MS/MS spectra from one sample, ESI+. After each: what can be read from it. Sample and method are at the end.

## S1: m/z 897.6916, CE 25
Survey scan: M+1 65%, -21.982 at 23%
strong (>30%): 897.692 [C57H94NaO6+ (precursor)]
medium (5-30%): 617.451
weak (<5%): 81.070 [C6H9+] 93.070 [C7H9+] 95.086 [C7H11+] 109.101 [C8H13+] 135.117 [C10H15+] 337.273 [C19H38NaO3+] 571.470 [C35H64NaO4+] 573.486 [C35H66NaO4+] 593.454 [C37H62NaO4+] 595.470 [C37H64NaO4+] 599.500 [C37H68NaO4+] 600.506 619.468 [C39H64NaO4+] 621.487 643.468 [C41H64NaO4+] 645.484 [C41H66NaO4+]
Ion formula C57H94NaO6+; adduct and structure open. Confidence 0.97. Retention time: 15.3 min.

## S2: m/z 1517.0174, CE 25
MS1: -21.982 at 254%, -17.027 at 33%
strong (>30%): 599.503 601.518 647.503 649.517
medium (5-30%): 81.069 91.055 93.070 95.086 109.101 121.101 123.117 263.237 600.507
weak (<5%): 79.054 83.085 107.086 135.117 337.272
Tentative composition C85H148NO17P2+. Some main peaks are unassigned, so the spectrum may be mixed. Retention time: 15.3 min.

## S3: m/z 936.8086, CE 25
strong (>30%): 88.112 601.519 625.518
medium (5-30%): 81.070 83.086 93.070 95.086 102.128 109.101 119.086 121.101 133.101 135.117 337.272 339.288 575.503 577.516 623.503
Tentative composition C57H108NO8+. The selected precursor is its M+2 isotope peak. Confidence 0.70. The spectrum may be mixed. Retention time: 15.3 min.

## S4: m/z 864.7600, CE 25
strong (>30%): 81.070 [C6H9+] 95.086 [C7H11+] 109.101 [C8H13+] 313.273 [C19H37O3+] 519.440 [C33H59O4+] 577.518 [C37H69O4+] 591.509 623.503
medium (5-30%): 83.086 [C6H11+] 91.055 [C7H7+] 93.070 [C7H9+] 119.086 [C9H11+] 121.101 [C9H13+] 123.117 [C9H15+] 549.488 [C35H65O4+] 551.502 565.481 573.486
Ion formula C53H102NO7+; adduct and structure open. Likely class: Glycerolipids. This scan alone may not settle the call. Confidence 0.94. The spectrum may be mixed. Retention time: 15.3 min.

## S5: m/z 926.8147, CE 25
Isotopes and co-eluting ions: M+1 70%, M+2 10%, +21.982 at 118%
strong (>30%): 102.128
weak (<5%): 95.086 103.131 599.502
Tentative composition C59H108NO6+. Confidence 0.87. Retention time: 15.3 min.

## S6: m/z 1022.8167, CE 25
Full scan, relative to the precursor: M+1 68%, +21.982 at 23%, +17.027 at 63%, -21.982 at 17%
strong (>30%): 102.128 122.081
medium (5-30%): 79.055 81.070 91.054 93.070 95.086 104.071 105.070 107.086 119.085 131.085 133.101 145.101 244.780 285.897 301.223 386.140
By mass alone: 133.101 C10H13+, 131.085 C10H11+, 122.081 C4H12NO3+, 119.085 C9H11+, 107.086 C8H11+, 105.070 C8H9+, 104.071 C4H10NO2+, 102.128 C6H16N+, 95.086 C7H11+, 93.070 C7H9+, 91.054 C7H7+, 81.070 C6H9+, 79.055 C6H7+. Retention time: 15.3 min.

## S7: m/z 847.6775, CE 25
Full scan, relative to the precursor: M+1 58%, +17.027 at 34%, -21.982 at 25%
strong (>30%): 847.675 [C53H92NaO6+ (precursor)]
medium (5-30%): 567.437 [C35H60NaO4+]
weak (<5%): 81.070 [C6H9+] 95.086 [C7H11+] 109.102 [C8H13+] 123.117 [C9H15+] 279.231 [C16H32NaO2+] 545.456 547.469 [C33H64NaO4+] 551.501 [C33H68NaO4+] 569.453 [C35H62NaO4+] 571.468 [C35H64NaO4+] 573.486 591.502 593.453 [C37H62NaO4+] 595.471 599.502 [C37H68NaO4+] 621.484 [C39H66NaO4+]
Ion C53H92NaO6+, likely [M+Na]+ of C53H92O6; structure open. Likely class: Glycerolipids. This scan alone may not settle the call. Confidence 0.91. Retention time: 15.4 min.

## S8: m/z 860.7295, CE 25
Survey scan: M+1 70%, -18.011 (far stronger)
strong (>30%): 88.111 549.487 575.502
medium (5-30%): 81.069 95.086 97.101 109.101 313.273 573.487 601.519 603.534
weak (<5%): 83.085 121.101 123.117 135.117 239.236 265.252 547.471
By mass alone: 109.101 C8H13+, 97.101 C7H13+, 95.086 C7H11+, 81.069 C6H9+. Retention time: 15.4 min.

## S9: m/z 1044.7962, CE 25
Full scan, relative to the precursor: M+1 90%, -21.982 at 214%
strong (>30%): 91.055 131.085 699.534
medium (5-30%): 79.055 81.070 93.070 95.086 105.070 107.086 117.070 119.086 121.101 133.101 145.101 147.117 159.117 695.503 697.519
By mass alone: 159.117 C12H15+, 147.117 C11H15+, 145.101 C11H13+, 133.101 C10H13+, 131.085 C10H11+, 121.101 C9H13+, 119.086 C9H11+, 117.070 C9H9+, 107.086 C8H11+, 105.070 C8H9+, 95.086 C7H11+, 93.070 C7H9+, 91.055 C7H7+, 81.070 C6H9+, 79.055 C6H7+. Retention time: 15.4 min.

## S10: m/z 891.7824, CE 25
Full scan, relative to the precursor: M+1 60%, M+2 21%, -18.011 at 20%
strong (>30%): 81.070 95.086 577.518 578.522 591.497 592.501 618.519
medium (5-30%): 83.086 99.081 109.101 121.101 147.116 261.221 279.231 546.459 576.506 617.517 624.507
Ion formula C55H104NO7+; adduct and structure open. Likely class: Glycerolipids. The selected precursor is its M+1 isotope peak. Confidence 0.97. Retention time: 15.4 min.

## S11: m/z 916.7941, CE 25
strong (>30%): 81.070 [C6H9+] 91.055 [C7H7+] 93.070 [C7H9+] 95.086 [C7H11+] 109.101 [C8H13+] 121.101 [C9H13+] 571.471 [C37H63O4+] 573.487 [C37H65O4+] 601.519 [C39H69O4+] 603.534 [C39H71O4+] 617.516 [C39H69O5+]
medium (5-30%): 79.055 [C6H7+] 83.086 [C6H11+] 119.086 [C9H11+] 131.086 [C10H11+] 133.101 [C10H13+] 135.117 [C10H15+] 599.503 [C39H67O4+]
Tentative composition C57H106NO7+. This scan alone may not settle the call. Confidence 0.79. The spectrum may be mixed. Retention time: 15.4 min.

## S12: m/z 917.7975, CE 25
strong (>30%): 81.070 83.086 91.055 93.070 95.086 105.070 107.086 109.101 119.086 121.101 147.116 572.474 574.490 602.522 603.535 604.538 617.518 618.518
Tentative composition C57H106NO7+. The selected precursor is its M+1 isotope peak. Confidence 0.79. The spectrum may be mixed. Retention time: 15.4 min.

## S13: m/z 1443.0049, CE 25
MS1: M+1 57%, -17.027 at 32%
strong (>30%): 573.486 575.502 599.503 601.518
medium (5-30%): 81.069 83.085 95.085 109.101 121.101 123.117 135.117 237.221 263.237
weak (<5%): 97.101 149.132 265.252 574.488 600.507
Ion formula C79H146NO17P2+; adduct and structure open. Some main peaks are unassigned, so the spectrum may be mixed. Retention time: 15.4 min.

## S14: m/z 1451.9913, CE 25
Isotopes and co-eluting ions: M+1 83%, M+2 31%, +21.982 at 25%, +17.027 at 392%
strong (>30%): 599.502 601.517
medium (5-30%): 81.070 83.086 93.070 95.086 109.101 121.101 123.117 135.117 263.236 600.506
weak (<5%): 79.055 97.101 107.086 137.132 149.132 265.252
Ion formula C81H145O17P2+; adduct and structure open. Some main peaks are unassigned, so the spectrum may be mixed. Retention time: 15.4 min.

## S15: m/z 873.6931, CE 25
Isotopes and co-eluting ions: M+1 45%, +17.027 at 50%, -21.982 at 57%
strong (>30%): 873.692 [C55H94NaO6+ (precursor)]
medium (5-30%): 571.471 593.453 [C37H62NaO4+] 621.485 [C39H66NaO4+]
weak (<5%): 81.070 [C6H9+] 95.086 [C7H11+] 97.074 109.101 [C8H13+] 573.482 574.483 575.492 576.500 577.517 595.469 [C37H64NaO4+] 599.503 600.505 617.515 619.469 [C39H64NaO4+]
Tentative composition C55H94NaO6+. Retention time: 15.4 min.

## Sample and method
MS platform: Thermo Q Exactive Plus Orbitrap
Run type: pooled QC
Method: positive mode, reversed phase C18
Run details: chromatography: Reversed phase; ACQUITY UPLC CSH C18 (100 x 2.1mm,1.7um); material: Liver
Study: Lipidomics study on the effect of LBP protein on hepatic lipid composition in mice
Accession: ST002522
